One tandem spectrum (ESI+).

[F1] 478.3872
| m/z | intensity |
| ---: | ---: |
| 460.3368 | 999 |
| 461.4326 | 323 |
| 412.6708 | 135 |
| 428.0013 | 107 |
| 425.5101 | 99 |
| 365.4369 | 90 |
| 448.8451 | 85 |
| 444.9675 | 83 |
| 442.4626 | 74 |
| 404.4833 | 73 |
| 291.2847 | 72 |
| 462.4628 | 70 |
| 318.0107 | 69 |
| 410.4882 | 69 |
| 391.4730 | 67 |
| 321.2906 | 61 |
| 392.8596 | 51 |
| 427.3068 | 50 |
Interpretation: Best ion formula, uncertain: C27H53NNaO4+. This ion alone may not settle the call. Some main peaks are unassigned, so the spectrum may be mixed. Eluted at 34.2 min.

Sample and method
Organism: Papio anubis
Mass spectrometer: LTQ Orbitrap Velos (Thermo Scientific)
Material: fetal cardiac tissue
Data set: MetaboLights MTBLS426 - GNPS Sexual dimorphism in the fetal cardiac response to maternal nutrient restriction.
Tags: Papio anubis
Repository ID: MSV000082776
